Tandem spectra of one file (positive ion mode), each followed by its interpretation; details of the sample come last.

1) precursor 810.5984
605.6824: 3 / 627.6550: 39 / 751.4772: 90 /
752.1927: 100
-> Composition C44H86NNaO8P+; not identified further. A better scan would help confirm this. Some main peaks are unassigned, so the spectrum may be mixed. RT 22.1 min.

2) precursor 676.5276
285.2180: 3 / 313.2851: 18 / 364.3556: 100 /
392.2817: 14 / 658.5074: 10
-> Composition C37H75NO7P+; not identified further. A better scan would help confirm this. RT 21.8 min.

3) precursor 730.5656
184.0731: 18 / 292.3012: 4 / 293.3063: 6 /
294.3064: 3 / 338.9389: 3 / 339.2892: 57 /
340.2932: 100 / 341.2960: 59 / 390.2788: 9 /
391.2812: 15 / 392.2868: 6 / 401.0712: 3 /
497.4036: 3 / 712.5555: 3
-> Tentative composition C41H79NO7P+. The selected precursor is its M+2 isotope peak. RT 22.0 min.

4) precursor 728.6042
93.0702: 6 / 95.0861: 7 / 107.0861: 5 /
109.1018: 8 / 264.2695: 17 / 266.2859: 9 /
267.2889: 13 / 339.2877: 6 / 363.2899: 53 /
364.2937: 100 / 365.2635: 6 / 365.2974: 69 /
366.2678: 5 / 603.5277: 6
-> Tentative composition C42H82NO8+. RT 21.2 min.

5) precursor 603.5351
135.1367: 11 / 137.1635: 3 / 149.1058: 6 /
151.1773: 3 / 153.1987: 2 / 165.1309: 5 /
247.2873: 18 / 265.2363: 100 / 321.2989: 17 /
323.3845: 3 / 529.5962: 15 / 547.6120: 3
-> Tentative composition C39H71O4+. A better scan would help confirm this. Some main peaks are unassigned, so the spectrum may be mixed. RT 21.2 min.

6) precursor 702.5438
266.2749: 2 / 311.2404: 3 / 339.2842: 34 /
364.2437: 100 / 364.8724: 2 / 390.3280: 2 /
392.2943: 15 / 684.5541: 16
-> Tentative composition C39H77NO7P+. A better scan would help confirm this. RT 22.0 min.

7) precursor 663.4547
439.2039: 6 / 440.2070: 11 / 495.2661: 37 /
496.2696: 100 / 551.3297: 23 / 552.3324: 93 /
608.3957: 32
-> Likely Tris(2,4-di-tert-butylphenyl)phosphate, CC(C)(C)c1ccc(OP(=O)(Oc2ccc(C(C)(C)C)cc2C(C)(C)C)Oc2ccc(C(C)(C)C)cc2C(C)(C)C)c(C(C)(C)C)c1 (C42H63O4P, [M+H]+). RT 21.3 min.

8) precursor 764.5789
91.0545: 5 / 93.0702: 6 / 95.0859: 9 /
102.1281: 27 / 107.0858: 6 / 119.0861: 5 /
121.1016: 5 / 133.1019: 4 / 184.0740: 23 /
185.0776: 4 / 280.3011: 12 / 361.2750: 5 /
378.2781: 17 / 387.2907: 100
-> By mass alone: 119.0861 C9H11+, 107.0858 C8H11+, 102.1281 C6H16N+, 95.0859 C7H11+, 93.0702 C7H9+, 91.0545 C7H7+. Formula: undetermined. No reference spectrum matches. RT 21.3 min.

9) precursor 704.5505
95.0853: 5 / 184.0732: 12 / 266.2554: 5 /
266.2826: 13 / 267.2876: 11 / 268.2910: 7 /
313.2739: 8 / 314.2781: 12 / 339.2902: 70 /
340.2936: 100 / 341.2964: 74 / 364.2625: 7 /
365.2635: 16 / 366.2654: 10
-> Tentative composition C39H77NO7P+. The selected precursor is its M+2 isotope peak. RT 21.9 min.

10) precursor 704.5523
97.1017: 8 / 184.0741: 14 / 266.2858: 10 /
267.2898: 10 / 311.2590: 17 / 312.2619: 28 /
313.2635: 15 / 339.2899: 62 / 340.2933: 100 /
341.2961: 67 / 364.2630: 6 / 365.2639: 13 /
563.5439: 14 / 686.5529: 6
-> By mass alone: 97.1017 C7H13+. Formula: undetermined. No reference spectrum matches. RT 22.0 min.

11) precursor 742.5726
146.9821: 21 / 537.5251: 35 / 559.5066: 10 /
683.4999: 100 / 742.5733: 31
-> Tentative composition C40H82NNaO7P+. A better scan would help confirm this. RT 21.7 min.
Peak formulas, by exact mass: m/z 146.9821 C2H5NaO4P+ | m/z 537.5251 C35H69O3+ | m/z 559.5066 C35H68NaO3+ | m/z 683.4999 C37H73NaO7P+ (C3H9N lost) | m/z 742.5733 C40H82NNaO7P+ precursor

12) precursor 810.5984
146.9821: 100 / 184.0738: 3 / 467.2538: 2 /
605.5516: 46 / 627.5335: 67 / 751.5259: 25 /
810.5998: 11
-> Composition C44H86NNaO8P+; not identified further. A better scan would help confirm this. RT 22.1 min.
Peak formulas, by exact mass: m/z 146.9821 C2H5NaO4P+ | m/z 605.5516 C39H73O4+ | m/z 627.5335 C39H72NaO4+ | m/z 751.5259 C41H77NaO8P+ (C3H9N lost) | m/z 810.5998 C44H86NNaO8P+ precursor

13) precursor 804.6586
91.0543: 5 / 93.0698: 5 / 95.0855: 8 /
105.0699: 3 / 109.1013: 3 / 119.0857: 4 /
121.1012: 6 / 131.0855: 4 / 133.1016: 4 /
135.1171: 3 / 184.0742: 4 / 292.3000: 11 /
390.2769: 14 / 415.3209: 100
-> By mass alone: 121.1012 C9H13+, 95.0855 C7H11+. Formula: undetermined. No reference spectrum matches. RT 21.8 min.

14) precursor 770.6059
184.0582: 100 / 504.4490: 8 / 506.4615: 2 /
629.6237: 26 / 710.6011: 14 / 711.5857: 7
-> Composition C44H85NO7P+; not identified further. A better scan would help confirm this. RT 21.6 min.

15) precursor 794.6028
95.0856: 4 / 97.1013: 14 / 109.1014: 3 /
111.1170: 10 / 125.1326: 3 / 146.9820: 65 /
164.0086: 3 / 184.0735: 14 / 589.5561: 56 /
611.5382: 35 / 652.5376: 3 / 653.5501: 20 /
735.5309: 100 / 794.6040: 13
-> Tentatively the lipid PC O-36:2 (C44H86NO7P, [M+Na]+). RT 21.8 min.
Peak formulas, by exact mass: m/z 95.0856 C7H11+ | m/z 97.1013 C7H13+ | m/z 111.1170 C8H15+ | m/z 146.9820 C2H5NaO4P+ | m/z 589.5561 C39H73O3+ | m/z 611.5382 C39H72NaO3+ | m/z 735.5309 C41H77NaO7P+ (C3H9N lost) | m/z 794.6040 C44H86NNaO7P+ precursor

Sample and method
Organism: Homo sapiens
MS platform: LTQ Orbitrap Velos
Sample: time: 48 h; treatment: viral protein orf9b plasmid; material: cells; strain: HEK293T
Data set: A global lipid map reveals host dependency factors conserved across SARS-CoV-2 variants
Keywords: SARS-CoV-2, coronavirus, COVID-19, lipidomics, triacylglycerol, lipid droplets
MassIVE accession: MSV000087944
